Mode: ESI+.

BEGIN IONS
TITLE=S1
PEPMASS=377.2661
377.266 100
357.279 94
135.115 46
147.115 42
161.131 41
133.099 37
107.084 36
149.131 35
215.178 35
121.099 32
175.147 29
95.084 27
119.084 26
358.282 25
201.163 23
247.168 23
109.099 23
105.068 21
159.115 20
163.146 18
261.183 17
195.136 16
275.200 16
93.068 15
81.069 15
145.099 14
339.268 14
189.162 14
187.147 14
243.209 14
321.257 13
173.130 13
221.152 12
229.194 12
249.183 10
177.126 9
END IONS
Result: Tentative composition C23H37O4+. tR 5.1 min.
Peak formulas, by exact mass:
  81.069 = C6H9+
  93.068 = C7H9+
  95.084 = C7H11+
  105.068 = C8H9+
  107.084 = C8H11+
  109.099 = C8H13+
  119.084 = C9H11+
  121.099 = C9H13+
  133.099 = C10H13+
  135.115 = C10H15+
  145.099 = C11H13+
  147.115 = C11H15+
  149.131 = C11H17+
  159.115 = C12H15+
  161.131 = C12H17+
  163.146 = C12H19+
  173.130 = C13H17+
  175.147 = C13H19+
  177.126 = C12H17O+
  187.147 = C14H19+
  189.162 = C14H21+
  195.136 = C12H19O2+
  201.163 = C15H21+
  215.178 = C16H23+
  221.152 = C14H21O2+
  229.194 = C17H25+
  243.209 = C18H27+
  247.168 = C16H23O2+
  249.183 = C16H25O2+
  261.183 = C17H25O2+
  377.266 = precursor

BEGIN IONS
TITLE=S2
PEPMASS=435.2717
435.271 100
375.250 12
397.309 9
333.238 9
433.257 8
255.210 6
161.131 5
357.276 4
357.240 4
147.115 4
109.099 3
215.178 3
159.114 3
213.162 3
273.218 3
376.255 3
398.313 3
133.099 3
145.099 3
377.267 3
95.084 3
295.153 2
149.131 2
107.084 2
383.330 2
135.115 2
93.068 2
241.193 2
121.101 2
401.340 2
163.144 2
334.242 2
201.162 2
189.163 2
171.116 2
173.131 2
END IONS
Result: Tentative composition C25H39O6+. This scan alone may not settle the call. tR 5.2 min.
Peak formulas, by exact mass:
  93.068 = C7H9+
  95.084 = C7H11+
  107.084 = C8H11+
  109.099 = C8H13+
  121.101 = C9H13+
  133.099 = C10H13+
  135.115 = C10H15+
  145.099 = C11H13+
  147.115 = C11H15+
  149.131 = C11H17+
  159.114 = C12H15+
  161.131 = C12H17+
  171.116 = C13H15+
  173.131 = C13H17+
  201.162 = C15H21+
  213.162 = C16H21+
  215.178 = C16H23+
  241.193 = C18H25+
  255.210 = C19H27+
  273.218 = C19H29O+
  295.153 = C16H23O5+
  333.238 = C21H33O3+
  357.240 = C23H33O3+ loss of C2H6O3
  357.276 = C24H37O2+ loss of CH2O4
  375.250 = C23H35O4+ loss of C2H4O2
  377.267 = C23H37O4+ loss of C2H2O2
  435.271 = precursor

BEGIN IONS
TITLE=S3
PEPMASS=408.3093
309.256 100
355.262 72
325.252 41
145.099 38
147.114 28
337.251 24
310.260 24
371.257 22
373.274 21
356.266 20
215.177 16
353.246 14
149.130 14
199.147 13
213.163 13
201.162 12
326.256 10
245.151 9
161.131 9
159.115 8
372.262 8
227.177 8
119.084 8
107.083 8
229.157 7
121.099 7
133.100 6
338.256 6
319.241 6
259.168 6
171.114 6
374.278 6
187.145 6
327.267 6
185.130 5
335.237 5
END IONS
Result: Likely 12-Ketolithocholic acid, CC(CCC(=O)O)C1CCC2C3CCC4CC(O)CCC4(C)C3CC(=O)C12C or a close isomer (C24H38O4, [M+NH4]+). tR 4.9 min.

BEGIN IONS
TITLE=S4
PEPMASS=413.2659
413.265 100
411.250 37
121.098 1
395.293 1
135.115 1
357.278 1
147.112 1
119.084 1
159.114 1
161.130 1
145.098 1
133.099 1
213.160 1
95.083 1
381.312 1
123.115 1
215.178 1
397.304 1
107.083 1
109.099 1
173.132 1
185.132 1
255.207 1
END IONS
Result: Tentative composition C26H37O4+. This scan alone may not settle the call. tR 4.9 min.

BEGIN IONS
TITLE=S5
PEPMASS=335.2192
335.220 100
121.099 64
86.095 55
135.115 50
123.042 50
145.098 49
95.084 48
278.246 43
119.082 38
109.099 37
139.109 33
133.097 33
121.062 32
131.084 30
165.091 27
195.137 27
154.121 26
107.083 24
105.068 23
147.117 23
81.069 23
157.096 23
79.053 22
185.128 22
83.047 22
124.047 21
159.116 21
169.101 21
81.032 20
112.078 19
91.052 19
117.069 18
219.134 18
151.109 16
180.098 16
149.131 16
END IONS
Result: Small ions: 149.131 C11H17+, 117.069 C9H9+, 105.068 C8H9+, 86.095 C5H12N+, 81.069 C6H9+, 79.053 C6H7+. tR 4.9 min.

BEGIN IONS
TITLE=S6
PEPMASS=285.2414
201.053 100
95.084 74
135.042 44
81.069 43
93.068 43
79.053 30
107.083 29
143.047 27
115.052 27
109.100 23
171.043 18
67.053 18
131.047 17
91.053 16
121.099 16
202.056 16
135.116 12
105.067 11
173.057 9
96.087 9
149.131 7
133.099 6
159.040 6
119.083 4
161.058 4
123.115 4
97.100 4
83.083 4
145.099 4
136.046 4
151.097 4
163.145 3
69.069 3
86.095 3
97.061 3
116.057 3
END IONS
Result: Composition C17H33O3+; not identified further. Some main peaks are unassigned, so the spectrum may be mixed. tR 5.0 min.

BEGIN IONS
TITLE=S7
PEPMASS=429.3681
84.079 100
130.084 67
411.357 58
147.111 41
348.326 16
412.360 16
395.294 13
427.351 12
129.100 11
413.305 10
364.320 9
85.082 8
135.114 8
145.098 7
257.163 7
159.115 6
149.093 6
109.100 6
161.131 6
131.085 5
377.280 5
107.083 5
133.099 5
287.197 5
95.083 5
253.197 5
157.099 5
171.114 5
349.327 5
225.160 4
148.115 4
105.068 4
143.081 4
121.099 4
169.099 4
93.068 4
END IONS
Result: [M+H]+ of C24H48N2O4; a weak lead is 6-amino-2-(12-hydroxyoctadecanoylamino)hexanoic acid, CCCCCCC(O)CCCCCCCCCCC(=O)NC(CCCCN)C(=O)O or something close to it. Class: Carboxylic acids and derivatives. tR 4.9 min.
Peak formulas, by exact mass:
  84.079 = C5H10N+
  95.083 = C7H11+
  105.068 = C8H9+
  107.083 = C8H11+
  109.100 = C8H13+
  129.100 = C6H13N2O+
  130.084 = C6H12NO2+
  133.099 = C10H13+
  135.114 = C10H15+
  147.111 = C6H15N2O2+
  157.099 = C12H13+
  159.115 = C12H15+
  161.131 = C12H17+
  171.114 = C13H15+
  225.160 = C17H21+
  364.320 = C23H42NO2+ loss of CH7NO2
Possible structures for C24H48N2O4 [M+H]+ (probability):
  6-amino-2-(12-hydroxyoctadecanoylamino)hexanoic acid, CCCCCCC(O)CCCCCCCCCCC(=O)NC(CCCCN)C(=O)O (26%)
  CCCCCCC(O)CCCCCCCCCCC(=O)NCCCCC(N)C(=O)O (in silico) (3%)
  not listed (71%)

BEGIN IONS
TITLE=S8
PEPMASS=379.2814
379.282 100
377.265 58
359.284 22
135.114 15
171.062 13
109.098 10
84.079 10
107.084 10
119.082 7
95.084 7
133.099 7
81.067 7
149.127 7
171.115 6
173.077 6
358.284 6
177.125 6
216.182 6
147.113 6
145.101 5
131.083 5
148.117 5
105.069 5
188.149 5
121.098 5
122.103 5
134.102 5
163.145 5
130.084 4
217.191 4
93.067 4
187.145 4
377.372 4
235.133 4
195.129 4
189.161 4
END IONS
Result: Composition C23H39O4+; not identified further. This scan alone may not settle the call. Some main peaks are unassigned, so the spectrum may be mixed. tR 5.1 min.

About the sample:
Organism or sample type: Homo sapiens
Acquired on: maXis
Sample: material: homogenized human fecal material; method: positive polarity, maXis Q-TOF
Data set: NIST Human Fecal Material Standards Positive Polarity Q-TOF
